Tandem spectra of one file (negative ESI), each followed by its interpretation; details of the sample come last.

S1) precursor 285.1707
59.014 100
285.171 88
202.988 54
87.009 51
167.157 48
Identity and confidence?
Best ion formula, uncertain: C15H25O5-. (p = 0.62) The spectrum may be mixed. tR 0.4 min. Energy setting: 30.
Annotated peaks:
- m/z 59.014 C2H3O2-
- m/z 87.009 C3H3O3-
- m/z 285.171 C15H25O5- precursor

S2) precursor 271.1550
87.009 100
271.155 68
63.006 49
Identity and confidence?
Best ion formula, uncertain: C14H23O5-. A better scan would help confirm this. (p = 0.87) The spectrum may be mixed. tR 0.3 min. Energy setting: 30.
Annotated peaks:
- m/z 87.009 C3H3O3-
- m/z 271.155 C14H23O5- precursor

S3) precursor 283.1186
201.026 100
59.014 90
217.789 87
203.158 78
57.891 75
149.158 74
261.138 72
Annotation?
Ion formula C14H19O6-; adduct and structure open. A better scan would help confirm this. The spectrum may be mixed. tR 0.4 min. Energy setting: 30.

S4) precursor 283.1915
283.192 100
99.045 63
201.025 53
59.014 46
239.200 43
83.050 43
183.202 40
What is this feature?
Ion formula C16H27O4-; adduct and structure open. A better scan would help confirm this. (p = 0.95) The spectrum may be mixed. tR 0.3 min. Energy setting: 30.
Annotated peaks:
- m/z 59.014 C2H3O2-
- m/z 83.050 C5H7O-
- m/z 99.045 C5H7O2-
- m/z 283.192 C16H27O4- precursor

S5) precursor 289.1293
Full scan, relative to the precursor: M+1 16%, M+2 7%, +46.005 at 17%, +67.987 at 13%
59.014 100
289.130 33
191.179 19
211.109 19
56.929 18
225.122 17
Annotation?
Ion formula C13H21O7-; adduct and structure open. A better scan would help confirm this. (p = 0.97). tR 0.3 min. Energy setting: 30.
Annotated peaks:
- m/z 59.014 C2H3O2-
- m/z 289.130 C13H21O7- precursor

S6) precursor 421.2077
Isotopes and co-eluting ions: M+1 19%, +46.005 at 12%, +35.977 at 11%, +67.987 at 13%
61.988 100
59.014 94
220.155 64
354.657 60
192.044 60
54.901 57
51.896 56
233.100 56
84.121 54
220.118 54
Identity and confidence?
Best ion formula, uncertain: C19H33O10-. A better scan would help confirm this. Much of the strong signal is not assigned to this ion. tR 0.3 min. Energy setting: 30.

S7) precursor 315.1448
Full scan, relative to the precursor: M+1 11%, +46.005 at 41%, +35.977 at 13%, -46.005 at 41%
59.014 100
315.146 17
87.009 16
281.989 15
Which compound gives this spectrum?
Ion formula C15H23O7-; adduct and structure open. A better scan would help confirm this. (p = 0.93). tR 0.4 min. Energy setting: 30.
Annotated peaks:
- m/z 59.014 C2H3O2-
- m/z 87.009 C3H3O3-
- m/z 315.146 C15H23O7- precursor

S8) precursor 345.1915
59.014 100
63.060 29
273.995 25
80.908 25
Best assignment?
Best ion formula, uncertain: C17H29O7-. (p = 0.85) The spectrum may be mixed. tR 0.3 min. Energy setting: 30.
Annotated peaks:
- m/z 59.014 C2H3O2-

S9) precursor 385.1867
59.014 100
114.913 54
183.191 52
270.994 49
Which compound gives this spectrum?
Ion formula C19H29O8-; adduct and structure open. A better scan would help confirm this. Much of the strong signal is not assigned to this ion. The spectrum may be mixed. tR 0.3 min. Energy setting: 30.

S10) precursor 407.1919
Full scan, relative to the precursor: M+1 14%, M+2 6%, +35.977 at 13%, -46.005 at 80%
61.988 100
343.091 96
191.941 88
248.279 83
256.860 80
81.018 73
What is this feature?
Best ion formula, uncertain: C18H31O10-. A better scan would help confirm this. Much of the strong signal is not assigned to this ion. tR 0.4 min. Energy setting: 30.

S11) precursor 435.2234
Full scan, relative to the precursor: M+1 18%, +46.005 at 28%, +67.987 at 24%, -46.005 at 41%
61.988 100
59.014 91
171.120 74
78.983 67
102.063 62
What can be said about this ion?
Best ion formula, uncertain: C20H35O10-. A better scan would help confirm this. Much of the strong signal is not assigned to this ion. tR 0.3 min. Energy setting: 30.

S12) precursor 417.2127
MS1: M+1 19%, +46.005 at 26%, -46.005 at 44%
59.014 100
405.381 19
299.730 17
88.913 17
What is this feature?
Best ion formula, uncertain: C20H33O9-. (p = 0.72). tR 0.4 min. Energy setting: 30.
Annotated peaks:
- m/z 59.014 C2H3O2-

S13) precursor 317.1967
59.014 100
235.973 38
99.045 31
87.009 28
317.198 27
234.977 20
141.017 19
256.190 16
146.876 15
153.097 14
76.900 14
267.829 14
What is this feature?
Ion formula C16H29O6-; adduct and structure open. A better scan would help confirm this. (p = 0.96) The spectrum may be mixed. tR 0.4 min. Energy setting: 30.
Annotated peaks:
- m/z 59.014 C2H3O2-
- m/z 87.009 C3H3O3-
- m/z 99.045 C5H7O2-
- m/z 317.198 C16H29O6- precursor

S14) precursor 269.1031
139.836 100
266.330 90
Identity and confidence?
Best ion formula, uncertain: C13H17O6-. A better scan would help confirm this. The spectrum may be mixed. tR 0.3 min. Energy setting: 30.

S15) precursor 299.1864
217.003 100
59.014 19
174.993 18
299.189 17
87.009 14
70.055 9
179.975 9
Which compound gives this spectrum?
Best ion formula, uncertain: C16H27O5-. Another ion of the same compound would help confirm this. Much of the strong signal is not assigned to this ion. The spectrum may be mixed. tR 0.3 min. Energy setting: 30.

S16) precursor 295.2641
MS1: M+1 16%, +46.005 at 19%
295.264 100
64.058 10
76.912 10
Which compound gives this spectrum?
Best ion formula, uncertain: C19H35O2-. A better scan would help confirm this. tR 0.4 min. Energy setting: 30.

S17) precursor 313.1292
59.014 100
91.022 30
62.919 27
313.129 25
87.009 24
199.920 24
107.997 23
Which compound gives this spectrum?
Best ion formula, uncertain: C15H21O7-. A better scan would help confirm this. (p = 0.74) The spectrum may be mixed. tR 0.4 min. Energy setting: 30.
Annotated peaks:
- m/z 59.014 C2H3O2-
- m/z 87.009 C3H3O3-
- m/z 313.129 C15H21O7- precursor

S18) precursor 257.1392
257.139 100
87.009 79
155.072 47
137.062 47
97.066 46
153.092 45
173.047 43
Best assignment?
Best ion formula, uncertain: C13H21O5-. (p = 0.57) The spectrum may be mixed. tR 0.4 min. Energy setting: 30.
Annotated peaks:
- m/z 87.009 C3H3O3-
- m/z 97.066 C6H9O-
- m/z 153.092 C9H13O2-
- m/z 155.072 C8H11O3-
- m/z 257.139 C13H21O5- precursor

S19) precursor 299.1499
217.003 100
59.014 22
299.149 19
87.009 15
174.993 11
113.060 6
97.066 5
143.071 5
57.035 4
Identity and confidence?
Best ion formula, uncertain: C15H23O6-. Another ion of the same compound would help confirm this. Much of the strong signal is not assigned to this ion. The spectrum may be mixed. tR 0.4 min. Energy setting: 30.

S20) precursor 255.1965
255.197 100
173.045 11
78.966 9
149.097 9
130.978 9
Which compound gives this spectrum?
Ion formula C15H27O3-; adduct and structure open. A better scan would help confirm this. The spectrum may be mixed. tR 0.3 min. Energy setting: 30.

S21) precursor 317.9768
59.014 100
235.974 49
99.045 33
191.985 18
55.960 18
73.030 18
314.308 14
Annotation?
Likely salt cluster ion: C6H11NO8PNaK-. A better scan would help confirm this. (p = 0.81) The spectrum may be mixed. tR 0.3 min. Energy setting: 30.

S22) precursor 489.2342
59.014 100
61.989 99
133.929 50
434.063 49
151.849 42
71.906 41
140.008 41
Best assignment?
Best ion formula, uncertain: C23H37O11-. Another ion of the same compound would help confirm this. Much of the strong signal is not assigned to this ion. The spectrum may be mixed. tR 0.3 min. Energy setting: 30.

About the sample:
Source: Caenorhabditis elegans
Mass spectrometer: Thermo Orbitrap ID-X Tribrid
Preparation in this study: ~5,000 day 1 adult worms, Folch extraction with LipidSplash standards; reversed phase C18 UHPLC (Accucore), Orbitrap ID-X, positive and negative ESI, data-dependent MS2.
This injection: medium: NGM plates with OP50, 51 mM NaCl; genotype: osm-8(dr170) mutant; time: day 1 adult; material: whole worms (day 1 adults); method: negative mode lipidomics, C18
Title: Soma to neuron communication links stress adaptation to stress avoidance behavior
